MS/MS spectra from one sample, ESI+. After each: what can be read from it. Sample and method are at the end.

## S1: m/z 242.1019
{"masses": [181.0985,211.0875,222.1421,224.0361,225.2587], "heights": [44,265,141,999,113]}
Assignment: Tentative composition C11H16NO5+. This scan alone may not settle the call. Much of the strong signal is not assigned to this ion. It comes off at 6.5 min.

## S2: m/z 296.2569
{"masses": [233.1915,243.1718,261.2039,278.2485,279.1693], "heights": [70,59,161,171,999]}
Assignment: Ion formula C18H34NO2+; adduct and structure open. This scan alone may not settle the call. Much of the strong signal is not assigned to this ion. It comes off at 6.6 min.

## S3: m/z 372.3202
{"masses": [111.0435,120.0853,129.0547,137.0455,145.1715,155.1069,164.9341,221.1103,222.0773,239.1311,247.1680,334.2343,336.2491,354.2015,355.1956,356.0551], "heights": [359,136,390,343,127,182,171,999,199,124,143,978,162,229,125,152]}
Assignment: Low-mass fragments fit 155.1069 C9H15O2+, 137.0455 C5H5N4O+, 129.0547 C6H9O3+. It comes off at 6.6 min.

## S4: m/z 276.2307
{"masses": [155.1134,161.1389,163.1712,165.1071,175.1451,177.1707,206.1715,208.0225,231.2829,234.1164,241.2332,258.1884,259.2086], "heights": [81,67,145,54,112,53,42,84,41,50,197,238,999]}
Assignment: Ion formula C18H30NO+; adduct and structure open. This scan alone may not settle the call. Much of the strong signal is not assigned to this ion. It comes off at 6.6 min.

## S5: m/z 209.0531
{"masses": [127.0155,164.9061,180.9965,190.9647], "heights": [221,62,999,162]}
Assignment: Tentative composition C12H12ClO+. The selected precursor is its M+2 isotope peak. It comes off at 6.7 min.

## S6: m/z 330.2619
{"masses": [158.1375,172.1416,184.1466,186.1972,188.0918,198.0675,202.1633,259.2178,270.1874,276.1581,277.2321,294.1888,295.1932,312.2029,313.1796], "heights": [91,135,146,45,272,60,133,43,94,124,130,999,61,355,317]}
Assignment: Tentative composition C18H36NO4+. Much of the strong signal is not assigned to this ion. It comes off at 6.8 min.

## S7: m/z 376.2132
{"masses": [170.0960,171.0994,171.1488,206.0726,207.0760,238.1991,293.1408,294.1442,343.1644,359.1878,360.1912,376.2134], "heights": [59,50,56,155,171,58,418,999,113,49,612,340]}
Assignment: Tentative composition C21H31ClN3O+. This scan alone may not settle the call. Much of the strong signal is not assigned to this ion. It comes off at 6.8 min.

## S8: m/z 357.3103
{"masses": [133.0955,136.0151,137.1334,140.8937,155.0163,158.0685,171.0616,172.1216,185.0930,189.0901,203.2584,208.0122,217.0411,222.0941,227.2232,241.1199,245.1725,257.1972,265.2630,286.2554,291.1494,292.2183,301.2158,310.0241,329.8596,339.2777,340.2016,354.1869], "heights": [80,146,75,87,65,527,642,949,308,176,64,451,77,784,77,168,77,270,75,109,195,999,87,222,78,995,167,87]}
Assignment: Tentative composition C20H41N2O3+. This scan alone may not settle the call. It comes off at 6.8 min.

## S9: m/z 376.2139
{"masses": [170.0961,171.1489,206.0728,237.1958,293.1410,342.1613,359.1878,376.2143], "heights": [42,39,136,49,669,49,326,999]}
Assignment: Ion C21H31ClN3O+, likely [M+H]+ of C21H30ClN3O; structure open. It comes off at 6.9 min.
Peak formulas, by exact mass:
- 170.0961 C12H12N+
- 171.1489 C9H19N2O+
- 206.0728 C12H13ClN+
- 237.1958 C14H25N2O+
- 293.1410 C16H22ClN2O+ loss of C5H9N
- 359.1878 C21H28ClN2O+ loss of NH3
- 376.2143 precursor

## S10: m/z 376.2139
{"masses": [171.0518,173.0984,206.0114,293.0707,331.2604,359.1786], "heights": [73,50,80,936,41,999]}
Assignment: Tentative composition C21H31ClN3O+. This scan alone may not settle the call. It comes off at 6.9 min.

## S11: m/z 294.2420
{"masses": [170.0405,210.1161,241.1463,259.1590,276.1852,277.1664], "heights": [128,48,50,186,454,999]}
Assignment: Ion formula C18H32NO2+; adduct and structure open. This scan alone may not settle the call. Much of the strong signal is not assigned to this ion. It comes off at 6.9 min.

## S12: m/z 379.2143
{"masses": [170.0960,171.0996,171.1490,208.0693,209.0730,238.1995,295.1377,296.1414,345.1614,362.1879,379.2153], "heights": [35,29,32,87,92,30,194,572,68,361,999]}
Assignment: Mass differences fit NH3 to 362.1879. Ranked ion formulas (unconfirmed): C19H31N4O2S+ 0.63. The first would be C19H30N4O2S as [M+H]+. Under C19H31N4O2S+: assigned ions: 362.1879 C19H28N3O2S+, 296.1414 C14H22N3O2S+, 209.0730 C10H13N2OS+, 171.1490 C9H19N2O+, 170.0960 C12H12N+. It comes off at 6.9 min.

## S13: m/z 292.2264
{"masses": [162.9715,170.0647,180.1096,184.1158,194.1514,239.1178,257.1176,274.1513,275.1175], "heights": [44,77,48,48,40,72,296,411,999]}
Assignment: Ion formula C18H30NO2+; adduct and structure open. This scan alone may not settle the call. Much of the strong signal is not assigned to this ion. It comes off at 7.0 min.

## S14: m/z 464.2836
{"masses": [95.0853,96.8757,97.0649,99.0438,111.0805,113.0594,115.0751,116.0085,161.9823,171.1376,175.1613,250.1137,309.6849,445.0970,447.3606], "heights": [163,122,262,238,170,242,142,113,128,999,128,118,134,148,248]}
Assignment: Low-mass fragments fit 171.1376 C10H19O2+, 115.0751 C6H11O2+, 113.0594 C6H9O2+, 111.0805 C7H11O+, 99.0438 C5H7O2+, 97.0649 C6H9O+, 95.0853 C7H11+. It comes off at 7.2 min.

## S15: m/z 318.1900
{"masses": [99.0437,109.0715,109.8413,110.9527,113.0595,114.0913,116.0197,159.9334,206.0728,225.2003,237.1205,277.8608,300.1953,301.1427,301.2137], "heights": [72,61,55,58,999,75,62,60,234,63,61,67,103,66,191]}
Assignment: Tentative composition C15H28NO6+. This scan alone may not settle the call. It comes off at 7.3 min.
Peak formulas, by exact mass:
- 99.0437 C5H7O2+
- 113.0595 C6H9O2+
- 114.0913 C6H12NO+

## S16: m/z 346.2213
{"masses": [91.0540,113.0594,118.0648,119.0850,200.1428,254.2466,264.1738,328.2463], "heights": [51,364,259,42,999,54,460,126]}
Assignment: Tentative composition C17H32NO6+. The call may need more than this one scan. It comes off at 7.3 min.
Peak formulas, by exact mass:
- 91.0540 C7H7+
- 113.0594 C6H9O2+
- 119.0850 C9H11+
- 200.1428 C14H18N+

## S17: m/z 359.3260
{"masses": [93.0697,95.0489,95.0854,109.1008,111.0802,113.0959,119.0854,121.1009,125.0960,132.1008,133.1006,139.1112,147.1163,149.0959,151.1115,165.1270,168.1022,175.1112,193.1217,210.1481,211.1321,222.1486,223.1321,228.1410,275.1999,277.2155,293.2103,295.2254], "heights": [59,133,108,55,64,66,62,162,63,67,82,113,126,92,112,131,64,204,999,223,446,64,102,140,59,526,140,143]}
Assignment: Low-mass fragments fit 151.1115 C10H15O+, 149.0959 C10H13O+, 147.1163 C11H15+, 133.1006 C10H13+, 125.0960 C8H13O+, 121.1009 C9H13+, 119.0854 C9H11+, 113.0959 C7H13O+, 111.0802 C7H11O+, 109.1008 C8H13+, 95.0854 C7H11+, 95.0489 C6H7O+, 93.0697 C7H9+. It comes off at 7.4 min.

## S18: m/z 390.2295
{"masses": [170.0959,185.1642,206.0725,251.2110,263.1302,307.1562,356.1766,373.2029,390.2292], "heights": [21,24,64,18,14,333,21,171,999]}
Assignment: Mass differences fit NH3 to 373.2029. Low-mass fragments fit 170.0959 C12H12N+. Ranked ion formulas (unconfirmed): C22H33ClN3O+ 0.39. It comes off at 7.5 min.

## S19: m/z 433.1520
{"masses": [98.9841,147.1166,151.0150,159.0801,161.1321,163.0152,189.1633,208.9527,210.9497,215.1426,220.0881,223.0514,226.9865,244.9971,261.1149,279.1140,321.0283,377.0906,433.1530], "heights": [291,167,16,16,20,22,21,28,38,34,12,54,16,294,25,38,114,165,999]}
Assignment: Mass differences fit C4H8 to 377.0906. Low-mass fragments fit 161.1321 C12H17+, 147.1166 C11H15+. It comes off at 7.6 min.

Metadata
Sample origin: Mus musculus
Instrument: LTQ Orbitrap Velos
This injection: method: LC-MS/MS lipidomics, positive mode, C18 150 mm; strain: C57BL/6J; extract: MPLEx chloroform/methanol, lipid phase; material: brain cortex; treatment: West Nile virus E218A mutant; time: 4 days
Title: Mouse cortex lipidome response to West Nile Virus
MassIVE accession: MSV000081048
